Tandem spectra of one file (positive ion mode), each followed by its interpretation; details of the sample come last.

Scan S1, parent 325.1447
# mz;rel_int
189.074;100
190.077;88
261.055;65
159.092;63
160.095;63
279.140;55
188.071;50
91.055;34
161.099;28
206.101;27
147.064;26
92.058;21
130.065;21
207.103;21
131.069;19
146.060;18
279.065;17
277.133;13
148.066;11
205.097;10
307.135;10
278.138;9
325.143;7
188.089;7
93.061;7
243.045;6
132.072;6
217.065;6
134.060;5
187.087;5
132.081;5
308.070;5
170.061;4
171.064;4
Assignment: Precursor loses CH2O2 to 279.140. Small ions: 159.092 C10H11N2+, 130.065 C9H8N+, 91.055 C7H7+. Retention time: 5.5 min.

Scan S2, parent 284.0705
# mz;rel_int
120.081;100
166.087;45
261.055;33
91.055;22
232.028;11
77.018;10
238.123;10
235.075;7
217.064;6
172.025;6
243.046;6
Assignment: Small ions: 166.087 C9H12NO2+, 120.081 C8H10N+, 91.055 C7H7+. Retention time: 5.5 min.

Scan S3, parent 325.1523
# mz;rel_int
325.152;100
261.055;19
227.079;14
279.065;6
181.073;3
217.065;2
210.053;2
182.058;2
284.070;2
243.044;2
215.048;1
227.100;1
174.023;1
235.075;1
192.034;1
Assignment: Ion C17H22N2NaO3+, likely [M+Na]+ of C17H22N2O3; structure open. Retention time: 5.7 min.

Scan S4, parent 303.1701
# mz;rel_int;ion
188.071;100;C11H10NO2+ (loss of C6H13NO)
159.092;38;C10H11N2+ (loss of C7H12O3)
205.097;31;C11H13N2O2+ (loss of C6H10O)
146.060;17;C9H8NO+ (loss of C8H15NO2)
257.165;10;C16H21N2O+ (loss of CH2O2)
130.065;7;C9H8N+ (loss of C8H15NO3)
Assignment: Ion C17H23N2O3+, likely [M+H]+ of C17H22N2O3; structure open. Retention time: 5.8 min.
Possible structures for C17H22N2O3 [M+H]+ (probability): 2-(hexanoylamino)-3-(1H-indol-3-yl)propanoic acid, CCCCCC(=O)NC(Cc1c[nH]c2ccccc12)C(=O)O (in silico), p=0.09 | 3-(1H-indol-3-yl)-2-(3-methylpentanoylamino)propanoic acid, CCC(C)CC(=O)NC(Cc1c[nH]c2ccccc12)C(=O)O, p=0.08 | CC(C)C(C)C(=O)NC(Cc1c[nH]c2ccccc12)C(=O)O, p=0.07 | other, p=0.76

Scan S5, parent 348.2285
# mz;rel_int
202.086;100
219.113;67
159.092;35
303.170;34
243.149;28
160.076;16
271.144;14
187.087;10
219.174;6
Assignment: Ranked ion formulas (unconfirmed): C19H30N3O3+ 0.79. Top candidate: [M+H]+ of C19H29N3O3. Under C19H30N3O3+: assigned ions: 303.170 C17H23N2O3+, 271.144 C16H19N2O2+, 243.149 C15H19N2O+, 219.113 C12H15N2O2+, 202.086 C12H12NO2+, 187.087 C11H11N2O+, 160.076 C10H10NO+, 159.092 C10H11N2+. Precursor loses C2H7N to 303.170. Retention time: 5.9 min.

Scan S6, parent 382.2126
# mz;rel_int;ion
277.133;100;C18H17N2O+ (loss of C4H11NO2)
202.086;95;C12H12NO2+ (loss of C10H16N2O)
159.092;70;C10H11N2+
337.154;48;C20H21N2O3+ (loss of C2H7N)
219.113;42;C12H15N2O2+ (loss of C10H13NO)
305.128;32;C19H17N2O2+ (loss of C3H11NO)
160.076;18;C10H10NO+
91.055;15;C7H7+
187.087;14;C11H11N2O+ (loss of C11H17NO2)
130.065;11;C9H8N+
170.060;9;C11H8NO+
319.144;8;
132.081;7;C9H10N+
Assignment: Ion formula probably C22H28N3O3+. Retention time: 6.2 min.

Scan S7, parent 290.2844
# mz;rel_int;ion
290.284;100;C20H36N+ (precursor)
91.055;74;C7H7+ (loss of C13H29N)
198.222;13;C13H28N+ (loss of C7H8)
Assignment: Likely benzyl-dimethyl-undecylazanium, CCCCCCCCCCC[N+](C)(C)Cc1ccccc1 or a close isomer (C20H36N, [M]+). Retention time: 6.2 min.
Possible structures for C20H36N [M]+ (probability): benzyl-dimethyl-undecylazanium, CCCCCCCCCCC[N+](C)(C)Cc1ccccc1, p=0.75 | other, p=0.25

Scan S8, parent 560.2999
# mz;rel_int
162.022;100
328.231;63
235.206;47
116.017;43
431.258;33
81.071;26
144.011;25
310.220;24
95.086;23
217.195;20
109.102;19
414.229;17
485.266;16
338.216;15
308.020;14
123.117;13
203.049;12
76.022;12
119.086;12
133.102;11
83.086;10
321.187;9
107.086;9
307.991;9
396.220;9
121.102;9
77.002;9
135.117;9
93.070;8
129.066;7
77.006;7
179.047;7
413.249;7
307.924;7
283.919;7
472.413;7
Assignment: Ranked ion formulas (unconfirmed): C26H46N3O8S+ 0.44. Precursor loses C5H7NO3 to 431.258. Small ions: 135.117 C10H15+, 133.102 C10H13+, 129.066 C5H9N2O2+, 123.117 C9H15+, 121.102 C9H13+, 119.086 C9H11+, 109.102 C8H13+, 107.086 C8H11+, 95.086 C7H11+, 93.070 C7H9+, 81.071 C6H9+. Retention time: 6.3 min.

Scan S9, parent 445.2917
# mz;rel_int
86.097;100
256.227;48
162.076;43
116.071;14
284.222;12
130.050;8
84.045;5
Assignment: Ranked ion formulas (unconfirmed): C22H41N2O7+ 0.23. Small ions: 130.050 C5H8NO3+, 116.071 C5H10NO2+, 86.097 C5H12N+, 84.045 C4H6NO+. Retention time: 6.3 min.

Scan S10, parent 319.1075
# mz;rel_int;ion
301.097;100;C19H13N2O2+ (loss of H2O)
319.108;50;C19H15N2O3+ (precursor)
91.055;13;C7H7+
144.044;9;C9H6NO+ (loss of C10H9NO2)
273.102;7;C18H13N2O+ (loss of CH2O2)
146.060;7;C9H8NO+ (loss of C10H7NO2)
223.050;6;C13H7N2O2+ (loss of C6H8O)
283.086;5;C19H11N2O+ (loss of 2 H2O)
245.107;4;C17H13N2+ (loss of C2H2O3)
Assignment: Ion C19H15N2O3+, likely [M+H]+ of C19H14N2O3; structure open. Retention time: 6.3 min.

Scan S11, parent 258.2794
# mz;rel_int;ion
258.279;100;C16H36NO+ (precursor)
86.097;19;C5H12N+ (loss of C11H24O)
132.102;12;
240.269;5;C16H34N+ (loss of H2O)
128.951;2;
175.977;2;
157.966;1;
127.112;1;C8H15O+ (loss of C8H21N)
193.987;1;
85.102;1;C6H13+ (loss of C10H23NO)
212.201;1;
Assignment: Ion C16H36NO+, likely [M+H]+ of C16H35NO; structure open. Retention time: 6.4 min.

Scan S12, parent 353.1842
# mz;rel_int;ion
353.184;100;C19H26N2NaO3+ (precursor)
227.079;11;C11H12N2NaO2+ (loss of C8H14O)
144.045;3;C9H6NO+
210.053;2;C11H9NNaO2+ (loss of C8H17NO)
307.988;2;
307.957;2;
182.058;2;C10H9NNaO+ (loss of C9H17NO2)
181.075;2;C10H10N2Na+ (loss of C9H16O3)
210.129;2;C15H16N+ (loss of C4H10NNaO3)
76.994;2;
307.918;1;
176.068;1;C8H11NNaO2+ (loss of C11H15NO)
96.965;1;
Assignment: [M+Na]+ of C19H26N2O3; best candidate, uncertain: Trp-C8:0, CCCCCCCC(=O)NC(Cc1c[nH]c2ccccc12)C(=O)O. Retention time: 6.4 min.
Possible structures for C19H26N2O3 [M+Na]+ (probability): Trp-C8:0, CCCCCCCC(=O)NC(Cc1c[nH]c2ccccc12)C(=O)O, p=0.51 | other, p=0.49

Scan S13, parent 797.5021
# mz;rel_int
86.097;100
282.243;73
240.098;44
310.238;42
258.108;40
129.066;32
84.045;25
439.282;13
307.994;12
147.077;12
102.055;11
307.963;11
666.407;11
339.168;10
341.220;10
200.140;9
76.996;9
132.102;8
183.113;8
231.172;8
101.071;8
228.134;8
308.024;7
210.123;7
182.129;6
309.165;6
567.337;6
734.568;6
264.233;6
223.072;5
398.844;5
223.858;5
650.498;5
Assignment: Small ions: 147.077 C5H11N2O3+, 132.102 C6H14NO2+, 129.066 C5H9N2O2+, 102.055 C4H8NO2+, 101.071 C4H9N2O+, 86.097 C5H12N+, 84.045 C4H6NO+. Retention time: 6.4 min.

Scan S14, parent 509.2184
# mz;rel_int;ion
425.161;100;C25H21N4O3+ (loss of C5H8O)
509.218;41;C30H29N4O4+ (precursor)
267.113;40;C16H15N2O2+
397.166;32;C24H21N4O2+ (loss of C6H8O2)
426.144;22;
398.151;6;C24H20N3O3+ (loss of C6H9NO)
287.083;6;C18H11N2O2+
369.170;6;
314.093;6;C19H12N3O2+ (loss of C11H17NO2)
Assignment: Ion C30H29N4O4+, likely [M+H]+ of C30H28N4O4; structure open. Retention time: 6.4 min.

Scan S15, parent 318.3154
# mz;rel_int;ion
318.315;100;C22H40N+ (precursor)
91.055;78;C7H7+
226.253;12;C15H32N+ (loss of C7H8)
Assignment: The ion is C22H40N+. Retention time: 6.4 min.
Possible structures for C22H40N [M]+ (probability): Benzalkonium, CCCCCCCCCCCCC[N+](C)(C)Cc1ccccc1, p=0.30 | other, p=0.70

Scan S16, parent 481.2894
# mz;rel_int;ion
481.290;100;C23H42N2NaO7+ (precursor)
170.042;20;C5H9NNaO4+
152.032;15;C5H7NNaO3+
352.245;10;
307.988;7;
77.002;4;
308.017;4;
306.240;4;C17H33NNaO2+ (loss of C6H9NO5)
76.998;4;
387.251;3;
420.656;3;
76.994;3;
120.978;3;C2HO6+
447.220;3;
299.107;3;
449.543;3;
204.163;3;C13H20N2+•
76.036;3;
308.719;3;
131.108;2;
Assignment: Ion C23H42N2NaO7+, likely [M+Na]+ of C23H42N2O7; structure open. Another ion of the same compound would help confirm this. Retention time: 6.4 min.

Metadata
Organism or sample type: Pseudomonas sp.
MS platform: Q-Exactive
This injection: strain: SBMP6
Study: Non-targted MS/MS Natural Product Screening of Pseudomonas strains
